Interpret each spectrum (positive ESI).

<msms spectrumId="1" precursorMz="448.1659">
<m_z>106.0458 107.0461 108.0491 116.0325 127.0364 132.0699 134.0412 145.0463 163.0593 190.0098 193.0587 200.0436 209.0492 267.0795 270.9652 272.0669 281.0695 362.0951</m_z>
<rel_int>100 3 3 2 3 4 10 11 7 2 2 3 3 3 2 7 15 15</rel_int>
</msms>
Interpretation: No confident formula. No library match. RT 16 s.

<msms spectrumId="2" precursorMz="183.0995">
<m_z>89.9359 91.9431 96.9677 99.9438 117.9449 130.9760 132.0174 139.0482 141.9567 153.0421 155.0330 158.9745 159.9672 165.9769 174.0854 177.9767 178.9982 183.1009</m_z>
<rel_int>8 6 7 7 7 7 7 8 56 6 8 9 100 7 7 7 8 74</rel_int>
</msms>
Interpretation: Likely inorganic or metal-containing ion. A better scan would help confirm this. Estimated probability 0.78. RT 82 s.

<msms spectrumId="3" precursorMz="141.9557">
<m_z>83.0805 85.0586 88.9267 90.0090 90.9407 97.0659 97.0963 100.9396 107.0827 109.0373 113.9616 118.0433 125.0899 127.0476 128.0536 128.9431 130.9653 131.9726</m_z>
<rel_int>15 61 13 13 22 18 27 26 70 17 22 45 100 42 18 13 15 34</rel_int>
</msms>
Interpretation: Mass differences fit CO to 113.9616. No confident formula. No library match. RT 97 s.

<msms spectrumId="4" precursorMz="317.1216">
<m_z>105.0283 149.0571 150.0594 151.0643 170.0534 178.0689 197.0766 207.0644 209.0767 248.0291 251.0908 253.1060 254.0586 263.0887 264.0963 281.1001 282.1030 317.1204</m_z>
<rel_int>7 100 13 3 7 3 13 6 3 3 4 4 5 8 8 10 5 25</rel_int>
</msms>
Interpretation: Composition C14H21O8+; not identified further. A better scan would help confirm this. Much of the strong signal is not assigned to this ion. RT 134 s.

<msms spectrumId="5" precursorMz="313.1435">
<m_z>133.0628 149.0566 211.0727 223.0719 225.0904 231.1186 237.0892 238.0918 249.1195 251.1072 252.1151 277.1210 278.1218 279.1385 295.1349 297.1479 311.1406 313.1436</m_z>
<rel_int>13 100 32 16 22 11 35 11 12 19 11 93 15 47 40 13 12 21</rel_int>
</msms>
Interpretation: Composition C19H21O4+; not identified further. RT 160 s.

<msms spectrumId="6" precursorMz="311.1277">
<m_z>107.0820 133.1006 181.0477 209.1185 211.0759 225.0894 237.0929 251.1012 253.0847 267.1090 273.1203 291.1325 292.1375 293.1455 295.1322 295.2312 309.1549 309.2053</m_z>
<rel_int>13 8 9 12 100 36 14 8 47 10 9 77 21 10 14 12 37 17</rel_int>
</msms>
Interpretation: Ion formula probably C19H19O4+. RT 171 s.

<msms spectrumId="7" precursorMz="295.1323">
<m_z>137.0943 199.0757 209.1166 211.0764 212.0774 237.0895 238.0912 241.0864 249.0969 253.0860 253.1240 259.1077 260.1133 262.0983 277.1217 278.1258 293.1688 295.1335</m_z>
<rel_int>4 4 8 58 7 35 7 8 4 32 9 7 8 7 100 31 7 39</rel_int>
<ann>"" "C13H11O2+ (C6H8O lost)" "" "C14H11O2+ (C5H8O lost)" "" "C16H13O2+ (C3H6O lost)" "" "C15H13O3+ (C4H6 lost)" "" "C16H13O3+ (C3H6 lost)" "" "" "" "" "C19H17O2+ (H2O lost)" "" "" "C19H19O3+ precursor"</ann>
</msms>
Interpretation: Ion C19H19O3+, likely [M+H]+ of C19H18O3; structure open. Estimated probability 0.85. RT 189 s.
Candidates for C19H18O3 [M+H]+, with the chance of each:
- 0.07 O=C1C=CCCc2ccc(O)c(c2)-c2cc(ccc2O)CC1
- 0.07 O=C1C=CCCCc2ccc(O)c(c2)-c2cc(ccc2O)C1
- 0.04 O=C1C=CCc2ccc(O)c(c2)-c2cc(ccc2O)CCC1
- 0.82 something else

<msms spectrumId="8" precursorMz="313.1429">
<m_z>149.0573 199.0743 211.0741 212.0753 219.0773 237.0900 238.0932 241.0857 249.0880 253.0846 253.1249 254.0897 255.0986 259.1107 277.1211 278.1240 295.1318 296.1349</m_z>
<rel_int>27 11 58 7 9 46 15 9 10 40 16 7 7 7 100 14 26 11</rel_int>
<ann>"C9H9O2+ (C10H12O2 lost)" "C13H11O2+ (C6H10O2 lost)" "C14H11O2+ (C5H10O2 lost)" "" "C16H11O+ (C3H10O3 lost)" "C16H13O2+ (C3H8O2 lost)" "" "C15H13O3+ (C4H8O lost)" "C17H13O2+ (C2H8O2 lost)" "C16H13O3+ (C3H8O lost)" "" "" "C16H15O3+ (C3H6O lost)" "C19H15O+ (3 H2O lost)" "C19H17O2+ (2 H2O lost)" "" "C19H19O3+ (H2O lost)" ""</ann>
</msms>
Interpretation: Ion C19H21O4+, likely [M+H]+ of C19H20O4; structure open. Estimated probability 0.87. RT 189 s.
Candidates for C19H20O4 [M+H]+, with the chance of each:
- 0.26 O=C1CCc2ccc(O)c(c2)-c2cc(ccc2O)CCC(O)C1
- 0.74 something else

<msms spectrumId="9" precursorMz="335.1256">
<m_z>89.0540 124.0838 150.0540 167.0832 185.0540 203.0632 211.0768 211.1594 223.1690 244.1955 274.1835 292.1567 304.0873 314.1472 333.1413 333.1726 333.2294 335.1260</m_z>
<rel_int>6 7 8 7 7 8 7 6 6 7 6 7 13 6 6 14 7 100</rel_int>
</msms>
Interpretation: Composition C19H20NaO4+; not identified further. Another ion of the same compound would help confirm this. RT 189 s.

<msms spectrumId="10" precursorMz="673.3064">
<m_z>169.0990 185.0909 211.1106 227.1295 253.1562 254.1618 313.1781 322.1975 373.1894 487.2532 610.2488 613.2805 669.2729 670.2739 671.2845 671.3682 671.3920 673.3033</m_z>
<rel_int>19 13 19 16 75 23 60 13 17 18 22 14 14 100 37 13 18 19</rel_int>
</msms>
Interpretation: Ion formula probably C32H49O15+. Another ion of the same compound would help confirm this. RT 231 s.

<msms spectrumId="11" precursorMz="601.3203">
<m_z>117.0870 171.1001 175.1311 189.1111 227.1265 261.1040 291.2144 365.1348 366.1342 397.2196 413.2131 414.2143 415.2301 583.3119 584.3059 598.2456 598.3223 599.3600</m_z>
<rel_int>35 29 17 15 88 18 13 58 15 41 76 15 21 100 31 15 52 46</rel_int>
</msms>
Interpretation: Mass differences fit H2O to 583.3119. No confident formula. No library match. RT 235 s.

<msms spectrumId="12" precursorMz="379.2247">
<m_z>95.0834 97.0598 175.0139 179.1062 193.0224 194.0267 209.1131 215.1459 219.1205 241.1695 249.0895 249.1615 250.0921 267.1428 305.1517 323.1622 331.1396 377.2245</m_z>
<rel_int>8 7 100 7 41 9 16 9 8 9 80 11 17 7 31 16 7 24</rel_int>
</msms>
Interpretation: Mass differences fit C4H8 to 323.1622. Candidate ion formulas, none certain: C17H35N2O5S+ (79% of fragment height). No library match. RT 261 s.

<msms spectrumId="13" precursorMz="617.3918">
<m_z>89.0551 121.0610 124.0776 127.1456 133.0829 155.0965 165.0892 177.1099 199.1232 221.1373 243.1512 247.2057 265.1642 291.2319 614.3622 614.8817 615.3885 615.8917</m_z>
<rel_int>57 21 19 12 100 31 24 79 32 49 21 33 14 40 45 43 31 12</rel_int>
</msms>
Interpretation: No confident formula. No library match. RT 279 s.

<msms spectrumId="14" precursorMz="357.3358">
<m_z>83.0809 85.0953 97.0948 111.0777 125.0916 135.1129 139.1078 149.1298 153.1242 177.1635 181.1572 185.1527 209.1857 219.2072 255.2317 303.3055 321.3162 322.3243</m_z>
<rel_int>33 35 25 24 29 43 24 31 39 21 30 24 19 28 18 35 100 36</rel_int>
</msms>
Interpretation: Composition C22H45O3+; not identified further. Another ion of the same compound would help confirm this. Much of the strong signal is not assigned to this ion. RT 326 s.

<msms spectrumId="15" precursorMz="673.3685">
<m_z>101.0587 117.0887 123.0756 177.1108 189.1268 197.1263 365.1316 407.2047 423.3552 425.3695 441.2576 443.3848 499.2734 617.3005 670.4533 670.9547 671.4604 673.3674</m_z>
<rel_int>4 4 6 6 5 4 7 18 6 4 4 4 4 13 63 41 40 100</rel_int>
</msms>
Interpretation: Mass differences fit C4H8 to 617.3005. No confident formula. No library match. RT 338 s.

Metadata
Organism: Homo sapiens
Instrument: maXis
Sample metadata: material: skin; clinical group: healthy
Dataset: DrugMetabolism
Tags: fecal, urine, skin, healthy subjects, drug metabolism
